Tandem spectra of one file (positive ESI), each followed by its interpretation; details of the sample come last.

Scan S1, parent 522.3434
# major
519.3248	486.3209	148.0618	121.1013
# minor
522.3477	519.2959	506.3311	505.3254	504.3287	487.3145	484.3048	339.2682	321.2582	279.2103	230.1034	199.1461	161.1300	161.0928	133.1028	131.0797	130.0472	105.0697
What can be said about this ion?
C29H48NO7+; most likely C29H47NO7 as [M+H]+. No structure assigned. RT 3.5 min.

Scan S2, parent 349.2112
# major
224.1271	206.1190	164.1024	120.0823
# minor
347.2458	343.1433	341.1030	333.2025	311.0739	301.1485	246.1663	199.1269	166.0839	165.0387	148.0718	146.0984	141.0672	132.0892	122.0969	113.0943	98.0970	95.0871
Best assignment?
Small ions: 98.0970 C6H12N+. RT 3.4 min.

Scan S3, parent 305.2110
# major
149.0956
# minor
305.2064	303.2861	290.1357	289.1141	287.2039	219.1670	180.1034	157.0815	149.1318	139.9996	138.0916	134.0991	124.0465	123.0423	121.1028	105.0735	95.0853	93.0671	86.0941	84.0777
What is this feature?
C19H29O3+; most likely C19H28O3 as [M+H]+. No structure assigned. RT 3.4 min.
Fragment ions: 95.0853: C7H11+ | 149.0956: C10H13O+ | 149.1318: C11H17+ | 305.2064: C19H29O3+ (precursor)

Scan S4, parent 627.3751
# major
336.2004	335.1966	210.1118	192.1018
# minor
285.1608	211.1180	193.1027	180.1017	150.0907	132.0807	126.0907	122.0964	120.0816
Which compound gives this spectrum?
Small ions: 132.0807 C9H10N+, 122.0964 C8H12N+. RT 3.3 min.

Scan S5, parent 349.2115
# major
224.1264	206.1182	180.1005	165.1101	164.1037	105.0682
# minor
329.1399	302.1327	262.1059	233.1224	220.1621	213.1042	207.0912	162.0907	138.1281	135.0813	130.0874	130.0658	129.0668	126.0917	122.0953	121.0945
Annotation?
Tentative composition C19H29N2O4+. RT 3.3 min.

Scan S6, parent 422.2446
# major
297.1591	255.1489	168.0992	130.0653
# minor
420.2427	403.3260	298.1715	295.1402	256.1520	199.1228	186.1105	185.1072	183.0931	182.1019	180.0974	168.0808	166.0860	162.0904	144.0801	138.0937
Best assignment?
C25H32N3O3+; most likely C25H31N3O3 as [M+H]+. No structure assigned. A better scan would help confirm this. RT 3.3 min.
Fragment ions: 130.0653: C9H8N+ | 144.0801: C10H10N+ | 162.0904: C10H12NO+ | 166.0860: C9H12NO2+ | 168.0808: C12H10N+ | 185.1072: C12H13N2+ | 199.1228: C13H15N2+ | 255.1489: C16H19N2O+ | 297.1591: C18H21N2O2+

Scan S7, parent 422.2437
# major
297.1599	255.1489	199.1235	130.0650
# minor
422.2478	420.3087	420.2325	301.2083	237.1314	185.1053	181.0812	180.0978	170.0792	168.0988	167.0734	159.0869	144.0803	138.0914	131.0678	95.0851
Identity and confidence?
Tentative composition C25H32N3O3+. RT 3.5 min.
Fragment ions: 95.0851: C7H11+ | 130.0650: C9H8N+ | 138.0914: C8H12NO+ | 144.0803: C10H10N+ | 255.1489: C16H19N2O+ | 297.1599: C18H21N2O2+

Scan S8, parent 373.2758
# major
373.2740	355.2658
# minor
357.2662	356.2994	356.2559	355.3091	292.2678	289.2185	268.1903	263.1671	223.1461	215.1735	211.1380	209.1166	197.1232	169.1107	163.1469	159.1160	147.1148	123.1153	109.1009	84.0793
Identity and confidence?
Mass differences fit H2O to 355.2658. Small ions: 163.1469 C12H19+, 159.1160 C12H15+, 109.1009 C8H13+. RT 3.5 min.

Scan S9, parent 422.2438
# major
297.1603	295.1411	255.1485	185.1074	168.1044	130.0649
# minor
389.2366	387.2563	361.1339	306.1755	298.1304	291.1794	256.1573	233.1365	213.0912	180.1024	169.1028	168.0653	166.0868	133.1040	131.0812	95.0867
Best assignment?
C25H32N3O3+; most likely C25H31N3O3 as [M+H]+. No structure assigned. A better scan would help confirm this. RT 3.4 min.
Fragment ions: 130.0649: C9H8N+ | 131.0812: C5H11N2O2+ | 168.0653: C8H10NO3+ | 185.1074: C12H13N2+ | 213.0912: C14H13O2+ | 255.1485: C16H19N2O+ | 256.1573: C16H20N2O+• | 295.1411: C18H19N2O2+ | 297.1603: C18H21N2O2+ | 298.1304: C17H18N2O3+•

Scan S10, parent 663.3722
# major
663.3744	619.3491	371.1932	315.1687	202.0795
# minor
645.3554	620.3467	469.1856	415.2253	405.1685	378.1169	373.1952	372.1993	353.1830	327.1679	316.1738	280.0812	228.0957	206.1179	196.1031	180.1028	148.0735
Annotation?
Tentative composition C35H52N4NaO7+. This ion alone may not settle the call. RT 3.4 min.
Fragment ions: 202.0795: C5H13N3NaO4+ | 206.1179: C12H16NO2+ | 280.0812: C13H14NO6+ | 405.1685: C25H25O5+ | 415.2253: C28H31O3+ | 645.3554: C35H50N4NaO6+ | 663.3744: C35H52N4NaO7+ (precursor)

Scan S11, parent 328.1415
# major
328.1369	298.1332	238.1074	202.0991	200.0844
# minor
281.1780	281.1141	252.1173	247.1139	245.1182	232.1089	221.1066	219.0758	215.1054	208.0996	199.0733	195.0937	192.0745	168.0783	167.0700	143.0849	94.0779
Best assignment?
Small ions: 143.0849 C11H11+. RT 3.4 min.

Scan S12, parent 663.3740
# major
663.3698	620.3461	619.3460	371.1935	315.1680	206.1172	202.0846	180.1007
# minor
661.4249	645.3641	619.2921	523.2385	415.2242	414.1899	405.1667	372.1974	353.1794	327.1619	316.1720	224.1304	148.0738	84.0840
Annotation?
Tentative composition C35H52N4NaO7+. This ion alone may not settle the call. RT 3.3 min.
Fragment ions: 148.0738: C7H8N4+• | 180.1007: C10H14NO2+ | 202.0846: C12H12NO2+ | 206.1172: C12H16NO2+ | 224.1304: C15H16N2+• | 327.1619: C12H24N4NaO5+ | 414.1899: C23H28NO6+ | 663.3698: C35H52N4NaO7+ (precursor)

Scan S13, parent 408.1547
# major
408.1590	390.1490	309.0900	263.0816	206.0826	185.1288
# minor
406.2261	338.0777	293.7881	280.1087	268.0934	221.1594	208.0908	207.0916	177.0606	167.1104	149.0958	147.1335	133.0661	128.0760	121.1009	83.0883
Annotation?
Small ions: 149.0958 C10H13O+, 121.1009 C9H13+. RT 3.4 min.

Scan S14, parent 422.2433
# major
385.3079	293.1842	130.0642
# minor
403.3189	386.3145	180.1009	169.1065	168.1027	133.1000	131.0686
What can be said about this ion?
C25H32N3O3+; most likely C25H31N3O3 as [M+H]+. No structure assigned. RT 3.4 min.
Fragment ions: 130.0642: C9H8N+ | 133.1000: C10H13+ | 180.1009: C10H14NO2+ | 293.1842: C16H25N2O3+

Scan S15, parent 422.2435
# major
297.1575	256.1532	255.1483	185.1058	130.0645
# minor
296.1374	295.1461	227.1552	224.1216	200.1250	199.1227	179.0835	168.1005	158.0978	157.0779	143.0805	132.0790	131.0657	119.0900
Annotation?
C25H32N3O3+; most likely C25H31N3O3 as [M+H]+. No structure assigned. A better scan would help confirm this. RT 3.4 min.
Fragment ions: 130.0645: C9H8N+ | 143.0805: C6H11N2O2+ | 168.1005: C9H14NO2+ | 185.1058: C12H13N2+ | 199.1227: C13H15N2+ | 255.1483: C16H19N2O+ | 295.1461: C23H19+ | 296.1374: C17H18N3O2+ | 297.1575: C18H21N2O2+

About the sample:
Sample origin: Homo sapiens
Instrument: maXis
Method: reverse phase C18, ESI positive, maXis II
Extract: methanol-water (1:1)
Clinical group: healthy
Material: feces
Data set: twin study
MassIVE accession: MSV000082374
